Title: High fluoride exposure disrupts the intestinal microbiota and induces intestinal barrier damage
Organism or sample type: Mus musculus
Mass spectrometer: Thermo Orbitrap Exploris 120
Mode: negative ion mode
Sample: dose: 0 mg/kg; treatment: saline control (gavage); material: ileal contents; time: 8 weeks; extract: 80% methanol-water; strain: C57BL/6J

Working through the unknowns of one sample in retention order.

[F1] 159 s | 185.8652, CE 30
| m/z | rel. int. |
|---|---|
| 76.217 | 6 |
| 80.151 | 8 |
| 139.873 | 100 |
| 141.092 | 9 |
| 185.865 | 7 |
Reads as inorganic or metal-containing ion. Estimated probability 0.80.

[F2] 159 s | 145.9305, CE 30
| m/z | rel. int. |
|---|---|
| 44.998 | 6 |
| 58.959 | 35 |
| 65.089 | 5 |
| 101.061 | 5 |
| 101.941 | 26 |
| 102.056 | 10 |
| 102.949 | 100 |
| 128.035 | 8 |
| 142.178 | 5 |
Reads as inorganic or metal-containing ion. Estimated probability 0.80.

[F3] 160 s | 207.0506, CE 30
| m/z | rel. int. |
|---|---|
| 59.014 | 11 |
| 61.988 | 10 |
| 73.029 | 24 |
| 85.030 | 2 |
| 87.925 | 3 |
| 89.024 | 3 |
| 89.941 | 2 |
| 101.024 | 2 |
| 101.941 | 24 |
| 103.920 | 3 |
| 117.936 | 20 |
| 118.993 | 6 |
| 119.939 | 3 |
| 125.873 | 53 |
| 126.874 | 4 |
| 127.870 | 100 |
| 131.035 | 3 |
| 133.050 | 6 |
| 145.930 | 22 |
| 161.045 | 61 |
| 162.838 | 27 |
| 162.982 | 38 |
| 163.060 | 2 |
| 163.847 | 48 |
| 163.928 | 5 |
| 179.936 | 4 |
The ion is C7H11O7-. Some main peaks are unassigned, so the spectrum may be mixed.

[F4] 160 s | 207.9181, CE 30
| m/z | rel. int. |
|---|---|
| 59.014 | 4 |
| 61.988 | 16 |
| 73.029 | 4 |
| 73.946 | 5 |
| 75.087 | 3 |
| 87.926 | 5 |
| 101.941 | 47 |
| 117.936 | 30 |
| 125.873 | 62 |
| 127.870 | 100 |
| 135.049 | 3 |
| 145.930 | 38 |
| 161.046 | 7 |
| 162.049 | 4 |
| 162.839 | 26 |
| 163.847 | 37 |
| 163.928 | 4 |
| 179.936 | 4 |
Reads as inorganic or metal-containing ion. Estimated probability 0.80. The spectrum may be mixed.

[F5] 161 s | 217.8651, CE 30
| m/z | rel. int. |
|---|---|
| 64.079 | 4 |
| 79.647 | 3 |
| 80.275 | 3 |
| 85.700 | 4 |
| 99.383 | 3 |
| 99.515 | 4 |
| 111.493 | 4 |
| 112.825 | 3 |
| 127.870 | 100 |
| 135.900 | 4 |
Reads as inorganic or metal-containing ion. This scan alone may not settle the call. Estimated probability 0.78.

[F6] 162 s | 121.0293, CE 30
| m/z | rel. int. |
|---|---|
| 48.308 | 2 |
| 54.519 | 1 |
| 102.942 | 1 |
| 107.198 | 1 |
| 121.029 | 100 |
Ion formula probably C7H5O2-. This scan alone may not settle the call.

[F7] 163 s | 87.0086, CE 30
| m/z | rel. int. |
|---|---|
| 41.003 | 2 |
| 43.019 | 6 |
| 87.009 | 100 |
The ion is C3H3O3-. Estimated probability 1.00.
Peak formulas, by exact mass: 41.003: C2HO- (CH2O2 lost) | 43.019: C2H3O- (CO2 lost) | 87.009: precursor

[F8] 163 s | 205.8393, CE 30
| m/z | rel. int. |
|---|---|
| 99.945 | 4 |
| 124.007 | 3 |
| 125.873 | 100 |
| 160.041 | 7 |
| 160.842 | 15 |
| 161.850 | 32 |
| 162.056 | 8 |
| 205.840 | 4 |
Reads as inorganic or metal-containing ion. Estimated probability 0.80.

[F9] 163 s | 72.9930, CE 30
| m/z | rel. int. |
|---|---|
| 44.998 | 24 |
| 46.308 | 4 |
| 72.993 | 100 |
The ion is C2HO3-. This scan alone may not settle the call. Estimated probability 0.98.
Candidates for C2H2O3 [M-H]-, with the chance of each: glyoxylate, O=CC(=O)O (0.37) | not listed (0.63)
Peak formulas, by exact mass: 44.998: CHO2- (CO lost) | 72.993: precursor

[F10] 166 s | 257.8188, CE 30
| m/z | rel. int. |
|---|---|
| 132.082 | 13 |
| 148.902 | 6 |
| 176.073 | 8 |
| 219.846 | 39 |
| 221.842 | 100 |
Reads as inorganic or metal-containing ion. Estimated probability 0.65.

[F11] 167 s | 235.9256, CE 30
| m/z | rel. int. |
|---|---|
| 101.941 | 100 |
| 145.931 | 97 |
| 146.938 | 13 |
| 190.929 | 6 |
Reads as inorganic or metal-containing ion. Estimated probability 0.80.

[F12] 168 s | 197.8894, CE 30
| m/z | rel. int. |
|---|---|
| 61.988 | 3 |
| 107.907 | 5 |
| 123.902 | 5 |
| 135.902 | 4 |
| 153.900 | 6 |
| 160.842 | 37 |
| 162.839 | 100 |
Reads as inorganic or metal-containing ion. Estimated probability 0.80. The spectrum may be mixed.

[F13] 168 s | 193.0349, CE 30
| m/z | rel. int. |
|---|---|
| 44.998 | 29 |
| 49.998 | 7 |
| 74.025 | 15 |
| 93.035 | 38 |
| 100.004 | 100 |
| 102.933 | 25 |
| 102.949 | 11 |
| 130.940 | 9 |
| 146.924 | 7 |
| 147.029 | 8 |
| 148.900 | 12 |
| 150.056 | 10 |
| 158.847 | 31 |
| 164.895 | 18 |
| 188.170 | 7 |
Ion formula probably C6H9O7-. Some main peaks are unassigned, so the spectrum may be mixed. The spectrum may be mixed.

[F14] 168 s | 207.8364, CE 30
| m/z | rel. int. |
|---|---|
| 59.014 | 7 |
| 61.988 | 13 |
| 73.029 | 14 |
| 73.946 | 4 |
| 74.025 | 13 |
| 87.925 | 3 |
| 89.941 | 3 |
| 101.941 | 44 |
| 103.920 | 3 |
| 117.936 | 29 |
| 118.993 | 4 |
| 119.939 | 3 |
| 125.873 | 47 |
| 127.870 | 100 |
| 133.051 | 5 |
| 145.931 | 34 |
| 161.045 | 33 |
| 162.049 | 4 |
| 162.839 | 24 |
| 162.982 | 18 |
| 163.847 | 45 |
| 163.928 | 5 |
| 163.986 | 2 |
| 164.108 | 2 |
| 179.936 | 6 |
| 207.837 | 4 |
Reads as inorganic or metal-containing ion. Estimated probability 0.80. The spectrum may be mixed.

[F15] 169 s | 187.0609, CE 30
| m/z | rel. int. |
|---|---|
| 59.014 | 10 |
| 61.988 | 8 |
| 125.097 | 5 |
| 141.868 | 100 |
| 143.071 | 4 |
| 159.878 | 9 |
Ion formula probably C8H11O5-. The call may need more than this one scan. Some main peaks are unassigned, so the spectrum may be mixed. The spectrum may be mixed.
